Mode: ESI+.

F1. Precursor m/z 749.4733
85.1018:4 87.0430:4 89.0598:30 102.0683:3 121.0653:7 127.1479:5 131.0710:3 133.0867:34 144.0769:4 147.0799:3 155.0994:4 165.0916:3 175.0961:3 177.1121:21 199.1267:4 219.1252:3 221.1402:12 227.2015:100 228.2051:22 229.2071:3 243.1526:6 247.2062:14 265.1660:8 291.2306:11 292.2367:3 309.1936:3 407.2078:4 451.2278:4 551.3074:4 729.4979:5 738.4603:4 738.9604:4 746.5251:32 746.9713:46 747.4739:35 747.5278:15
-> By mass alone: 127.1479 C9H19+, 121.0653 C8H9O+, 89.0598 C4H9O2+. Commonly read as 89.0598 (polyethylene glycol unit), though other structures fit. RT 6.1 min.

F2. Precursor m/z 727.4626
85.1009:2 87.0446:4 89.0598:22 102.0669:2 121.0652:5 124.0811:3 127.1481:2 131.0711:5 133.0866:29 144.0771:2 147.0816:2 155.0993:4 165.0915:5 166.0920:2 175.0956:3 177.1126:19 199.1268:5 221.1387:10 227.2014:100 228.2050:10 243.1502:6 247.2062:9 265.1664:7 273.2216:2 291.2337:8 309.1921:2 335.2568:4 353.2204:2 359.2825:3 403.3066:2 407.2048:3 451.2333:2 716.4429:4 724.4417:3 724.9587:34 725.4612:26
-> By mass alone: 165.0915 C10H13O2+, 133.0866 C6H13O3+, 121.0652 C8H9O+, 89.0598 C4H9O2+. Commonly read as 133.0866 (polyethylene glycol unit), 89.0598 (polyethylene glycol unit), though other structures fit. RT 6.1 min.

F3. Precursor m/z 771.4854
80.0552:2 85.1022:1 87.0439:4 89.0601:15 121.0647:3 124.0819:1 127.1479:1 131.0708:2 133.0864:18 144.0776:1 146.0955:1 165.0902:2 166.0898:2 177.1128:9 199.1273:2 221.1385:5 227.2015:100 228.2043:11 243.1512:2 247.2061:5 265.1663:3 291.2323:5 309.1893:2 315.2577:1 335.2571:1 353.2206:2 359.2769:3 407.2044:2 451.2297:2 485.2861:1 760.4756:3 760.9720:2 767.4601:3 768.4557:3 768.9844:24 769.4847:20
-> By mass alone: 133.0864 C6H13O3+, 89.0601 C4H9O2+. Commonly read as 133.0864 (polyethylene glycol unit), though other structures fit. RT 6.1 min.

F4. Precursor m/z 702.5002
85.1016:2 87.0443:2 89.0595:11[C4H9O2+] 121.0642:3 131.0712:1 133.0862:14[C6H13O3+] 165.0923:1 175.0975:1 177.1131:7[C8H17O4+] 199.1278:1 221.1401:3 227.2012:100[C14H27O2+] 228.2050:16 243.1514:2 247.2071:4 265.1642:2 291.2324:3 507.2782:1 685.4742:6[C34H69O13+] 686.4738:4 691.9622:1 700.4682:4 700.9719:3 702.4987:41[C34H72NO13+ (precursor)]
-> Likely CCCCCCCCCCCC(=O)OCCOCCOCCOCCOCCOCCOCCOCCOCCOCCOCCO or a close isomer (C34H68O13, [M+NH4]+). Class: Fatty Acyls. Confidence 0.74. RT 6.2 min.
Candidates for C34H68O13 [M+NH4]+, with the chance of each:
  CCCCCCCCCCCC(=O)OCCOCCOCCOCCOCCOCCOCCOCCOCCOCCOCCO (0.74)
  other (0.26)

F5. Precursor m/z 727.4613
85.1011:1 87.0448:2 89.0599:11[C4H9O2+] 102.0669:1 121.0637:2 131.0698:1 133.0858:13[C6H13O3+] 175.0966:1 177.1127:7[C8H17O4+] 199.1279:1 221.1402:2 227.2014:100[C14H27O2+] 228.2043:13 229.2058:1 243.1517:1 247.2064:3 265.1656:3 271.2271:1 291.2327:2 359.2803:2 397.2458:1 723.4297:1 724.4323:2 724.9588:9 725.4590:7 725.9591:3
-> Tentatively CCCCCCCCCc1ccc(OCCOCCOCCOCCOCCOCCOCCOCCOCCOCCOCCO)cc1 (C37H68O12, [M+Na]+). This ion alone may not settle the call. Confidence 0.58. RT 6.2 min.

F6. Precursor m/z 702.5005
87.0439:1 89.0597:8[C4H9O2+] 121.0643:1 133.0862:8[C6H13O3+] 177.1122:4[C8H17O4+] 221.1380:1 227.2012:100[C14H27O2+] 228.2045:16 229.2077:1 247.2066:2 291.2332:1 507.2814:2 685.4731:8[C34H69O13+] 686.4760:3 700.4680:1 700.9674:1 702.5010:42[C34H72NO13+ (precursor)]
-> Likely CCCCCCCCCCCC(=O)OCCOCCOCCOCCOCCOCCOCCOCCOCCOCCOCCO or a close isomer (C34H68O13, [M+NH4]+). Confidence 0.75. RT 6.2 min.
Candidates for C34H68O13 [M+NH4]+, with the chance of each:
  CCCCCCCCCCCC(=O)OCCOCCOCCOCCOCCOCCOCCOCCOCCOCCOCCO (0.75)
  other (0.25)

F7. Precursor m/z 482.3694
89.0596:2 133.0872:2 177.1125:1 227.2011:100[C14H27O2+] 228.2048:18 229.2079:2 341.3021:1 465.3429:13[C24H49O8+] 466.3467:3 482.3704:7[C24H52NO8+ (precursor)]
-> Likely CCCCCCCCCCCC(=O)OCCOCCOCCOCCOCCOCCO or a close isomer (C24H48O8, [M+NH4]+). Class: Fatty Acyls. Confidence 0.77. RT 6.2 min.
Candidates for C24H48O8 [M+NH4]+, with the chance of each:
  CCCCCCCCCCCC(=O)OCCOCCOCCOCCOCCOCCO (0.77)
  other (0.23)

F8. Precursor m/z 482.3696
89.0608:3 121.0635:1 133.0883:1 177.1131:2 227.2016:100[C14H27O2+] 228.2055:17 229.2052:2 465.3415:13[C24H49O8+] 466.3492:4 482.3687:9[C24H52NO8+ (precursor)]
-> Likely CCCCCCCCCCCC(=O)OCCOCCOCCOCCOCCOCCO or a close isomer (C24H48O8, [M+NH4]+). Class: Fatty Acyls. Confidence 0.77. RT 6.2 min.
Candidates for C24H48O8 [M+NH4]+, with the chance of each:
  CCCCCCCCCCCC(=O)OCCOCCOCCOCCOCCOCCO (0.77)
  other (0.23)

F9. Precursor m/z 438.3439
89.0595:1 98.9848:1 133.0841:3 158.0902:1 162.1495:1 165.0874:1 177.1140:2 227.1644:2 227.2006:100[C14H27O2+] 228.2035:12 229.2074:2 239.1786:1 421.3177:11[C22H45O7+] 422.3224:1 430.2779:1
-> Likely CCCCCCCCCCCC(=O)OCCOCCOCCOCCOCCO or a close isomer (C22H44O7, [M+NH4]+). Class: Fatty Acyls. Confidence 0.75. RT 6.3 min.
Candidates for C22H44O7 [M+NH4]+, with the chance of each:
  CCCCCCCCCCCC(=O)OCCOCCOCCOCCOCCO (0.75)
  other (0.25)

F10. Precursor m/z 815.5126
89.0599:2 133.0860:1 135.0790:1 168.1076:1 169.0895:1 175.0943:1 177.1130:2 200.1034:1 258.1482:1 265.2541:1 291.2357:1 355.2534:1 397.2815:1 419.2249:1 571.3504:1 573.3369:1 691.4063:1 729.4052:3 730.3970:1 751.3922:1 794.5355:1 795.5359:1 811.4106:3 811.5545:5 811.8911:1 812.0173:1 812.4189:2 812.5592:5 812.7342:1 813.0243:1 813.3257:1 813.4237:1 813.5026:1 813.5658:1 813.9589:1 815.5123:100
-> Ion formula probably C41H76NaO14+. This ion alone may not settle the call. RT 6.3 min.

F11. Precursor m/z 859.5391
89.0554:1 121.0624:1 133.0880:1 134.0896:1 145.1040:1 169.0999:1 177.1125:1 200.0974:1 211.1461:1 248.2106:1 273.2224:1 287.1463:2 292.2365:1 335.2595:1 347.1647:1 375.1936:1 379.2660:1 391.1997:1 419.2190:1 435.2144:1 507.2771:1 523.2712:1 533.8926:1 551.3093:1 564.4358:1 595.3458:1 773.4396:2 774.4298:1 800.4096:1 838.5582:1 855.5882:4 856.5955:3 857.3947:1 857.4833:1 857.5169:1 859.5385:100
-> Ion formula probably C43H80NaO15+. This scan alone may not settle the call. RT 6.3 min.

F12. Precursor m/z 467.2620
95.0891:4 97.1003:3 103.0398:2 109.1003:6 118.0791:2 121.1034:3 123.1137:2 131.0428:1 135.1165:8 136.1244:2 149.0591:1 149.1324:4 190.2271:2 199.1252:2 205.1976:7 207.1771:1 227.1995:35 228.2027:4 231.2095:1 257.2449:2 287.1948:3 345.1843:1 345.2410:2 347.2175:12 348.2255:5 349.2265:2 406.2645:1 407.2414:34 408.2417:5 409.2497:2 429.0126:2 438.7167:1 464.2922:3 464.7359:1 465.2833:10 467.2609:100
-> Ion formula probably C23H40NaO8+. This scan alone may not settle the call. RT 6.3 min.

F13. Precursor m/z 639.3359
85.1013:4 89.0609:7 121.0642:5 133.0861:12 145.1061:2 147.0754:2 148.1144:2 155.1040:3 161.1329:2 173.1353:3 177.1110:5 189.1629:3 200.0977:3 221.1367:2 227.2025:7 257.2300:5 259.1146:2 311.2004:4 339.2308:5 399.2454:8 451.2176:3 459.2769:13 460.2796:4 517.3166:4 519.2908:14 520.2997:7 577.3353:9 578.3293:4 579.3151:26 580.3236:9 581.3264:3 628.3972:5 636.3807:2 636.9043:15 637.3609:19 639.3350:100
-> Ion formula probably C31H52NaO12+. This scan alone may not settle the call. RT 6.3 min.

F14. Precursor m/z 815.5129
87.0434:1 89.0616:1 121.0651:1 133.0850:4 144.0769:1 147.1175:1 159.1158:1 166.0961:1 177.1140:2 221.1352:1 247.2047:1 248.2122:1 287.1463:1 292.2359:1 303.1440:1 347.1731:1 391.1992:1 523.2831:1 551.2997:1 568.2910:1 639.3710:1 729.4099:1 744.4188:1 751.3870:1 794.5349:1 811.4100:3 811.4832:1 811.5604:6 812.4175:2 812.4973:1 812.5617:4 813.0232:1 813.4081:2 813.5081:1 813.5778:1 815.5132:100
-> Ion formula probably C41H76NaO14+. This ion alone may not settle the call. RT 6.3 min.

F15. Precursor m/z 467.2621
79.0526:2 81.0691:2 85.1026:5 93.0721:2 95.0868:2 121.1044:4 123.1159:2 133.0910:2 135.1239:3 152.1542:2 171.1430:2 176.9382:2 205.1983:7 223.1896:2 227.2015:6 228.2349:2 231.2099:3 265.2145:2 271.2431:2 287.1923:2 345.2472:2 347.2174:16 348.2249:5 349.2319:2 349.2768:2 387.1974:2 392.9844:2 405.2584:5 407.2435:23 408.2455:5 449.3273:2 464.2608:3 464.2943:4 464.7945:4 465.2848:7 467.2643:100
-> Ion formula probably C23H40NaO8+. RT 6.3 min.

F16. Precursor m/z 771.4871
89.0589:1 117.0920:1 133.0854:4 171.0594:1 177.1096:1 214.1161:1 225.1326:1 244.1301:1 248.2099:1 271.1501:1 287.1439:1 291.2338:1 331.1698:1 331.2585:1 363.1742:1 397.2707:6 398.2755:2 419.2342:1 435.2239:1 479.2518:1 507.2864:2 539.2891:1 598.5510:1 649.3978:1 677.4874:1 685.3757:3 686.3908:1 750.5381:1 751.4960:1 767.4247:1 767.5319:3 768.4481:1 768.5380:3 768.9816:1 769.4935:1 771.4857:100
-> Ion formula probably C39H72NaO13+. This scan alone may not settle the call. RT 6.3 min.

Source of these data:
Sample origin: Homo sapiens
MS platform: maXis impact HD
Extract: 90% ethanol-water
Method: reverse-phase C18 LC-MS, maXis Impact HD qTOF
Material: stool (fecal swab)
Title: American Gut Phase 1 - Metabolomics
Accession: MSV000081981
